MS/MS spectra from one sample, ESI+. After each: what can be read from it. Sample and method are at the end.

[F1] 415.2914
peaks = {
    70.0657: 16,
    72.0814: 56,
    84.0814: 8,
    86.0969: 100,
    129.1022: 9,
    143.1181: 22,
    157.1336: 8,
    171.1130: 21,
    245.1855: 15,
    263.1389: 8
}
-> Tentatively CC(C)CC(NC(=O)C(CC(C)C)NC(=O)C(NC(=O)C(C)N)C(C)C)C(=O)O or a related isomer (C20H38N4O5, [M+H]+). Likely class: Polypeptides. (p = 0.51). Observed at 185 s.
Peak formulas, by exact mass: 245.1855 C12H25N2O3+ | 171.1130 C8H15N2O2+ | 157.1336 C8H17N2O+ | 143.1181 C7H15N2O+ | 129.1022 C6H13N2O+ | 86.0969 C5H12N+ | 84.0814 C5H10N+ | 72.0814 C4H10N+ | 70.0657 C4H8N+

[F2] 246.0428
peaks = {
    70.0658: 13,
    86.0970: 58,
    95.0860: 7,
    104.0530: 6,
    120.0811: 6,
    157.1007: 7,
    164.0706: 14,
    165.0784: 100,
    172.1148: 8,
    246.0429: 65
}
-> Tentative formulas, best first: C9H12NO5S+ (79% of fragment height). If right, neutral C9H11NO5S, [M+H]+. If C9H12NO5S+: assigned ions: 164.0706 C9H10NO2+, 120.0811 C8H10N+, 95.0860 C7H11+, 70.0658 C4H8N+. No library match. Observed at 187 s.

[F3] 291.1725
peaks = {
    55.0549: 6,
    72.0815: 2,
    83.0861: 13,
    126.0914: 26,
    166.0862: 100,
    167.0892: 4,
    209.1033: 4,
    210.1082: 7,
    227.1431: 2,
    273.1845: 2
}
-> Tentative composition C19H24NaO+. Another ion of the same compound would help confirm this. Some main peaks are unassigned, so the spectrum may be mixed. Observed at 185 s.

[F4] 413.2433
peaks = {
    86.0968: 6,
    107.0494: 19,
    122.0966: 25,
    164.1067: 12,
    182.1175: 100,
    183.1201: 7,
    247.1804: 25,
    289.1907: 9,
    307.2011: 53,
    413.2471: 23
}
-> Tentative composition C24H33N2O4+. (p = 0.79). Observed at 189 s.
Peak formulas, by exact mass: 413.2471 C24H33N2O4+ (precursor) | 307.2011 C17H27N2O3+ | 289.1907 C17H25N2O2+ | 247.1804 C15H23N2O+ | 182.1175 C10H16NO2+ | 164.1067 C10H14NO+ | 122.0966 C8H12N+ | 107.0494 C7H7O+ | 86.0968 C5H12N+

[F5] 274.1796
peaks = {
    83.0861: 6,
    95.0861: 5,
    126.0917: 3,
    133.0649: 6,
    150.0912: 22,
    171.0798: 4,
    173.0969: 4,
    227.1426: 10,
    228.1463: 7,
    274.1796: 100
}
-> Tentative composition C17H24NO2+. (p = 0.75). Observed at 188 s.
Peak formulas, by exact mass: 274.1796 C17H24NO2+ (precursor) | 227.1426 C16H19O+ | 173.0969 C12H13O+ | 171.0798 C12H11O+ | 150.0912 C9H12NO+ | 133.0649 C9H9O+ | 126.0917 C7H12NO+ | 95.0861 C7H11+ | 83.0861 C6H11+

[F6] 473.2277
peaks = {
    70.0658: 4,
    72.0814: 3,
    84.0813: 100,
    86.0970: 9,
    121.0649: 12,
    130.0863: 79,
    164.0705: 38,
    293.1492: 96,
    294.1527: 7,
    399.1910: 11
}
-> Tentative formulas, best first: C25H33N2O7+ (84% of fragment height). If C25H33N2O7+: fragment formulas: 399.1910 C22H27N2O5+, 293.1492 C15H21N2O4+, 164.0705 C9H10NO2+, 130.0863 C6H12NO2+, 121.0649 C8H9O+, 86.0970 C5H12N+, 84.0813 C5H10N+. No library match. Observed at 187 s.

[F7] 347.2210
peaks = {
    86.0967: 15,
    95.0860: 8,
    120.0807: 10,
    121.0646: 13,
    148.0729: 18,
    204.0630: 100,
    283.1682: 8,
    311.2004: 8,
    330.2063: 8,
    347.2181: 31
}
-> Fragments with one fitting formula: 121.0646 C8H9O+, 120.0807 C8H10N+, 95.0860 C7H11+, 86.0967 C5H12N+. Formula: undetermined. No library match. Observed at 186 s.

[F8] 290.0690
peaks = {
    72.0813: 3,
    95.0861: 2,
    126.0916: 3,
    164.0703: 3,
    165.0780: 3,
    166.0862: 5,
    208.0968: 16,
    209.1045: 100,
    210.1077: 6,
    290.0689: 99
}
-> Tentative formulas, best first: C11H16NO6S+ (82% of fragment height). If right, neutral C11H15NO6S, [M+H]+. If C11H16NO6S+: assigned ions: 208.0968 C11H14NO3+, 166.0862 C9H12NO2+. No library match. Observed at 188 s.

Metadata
Species: Rattus norvegicus
MS platform: Q Exactive
Sample metadata: strain: Sprague Dawley; treatment: control diet; method: C18 reverse phase, positive mode, Q Exactive; material: feces; time: time point 2; latitude and longitude as deposited: 42.06 N, 87.67 W; extract: methanol-water methanol-water (1:1)
Study: ONR Primary - Stool and Plasma
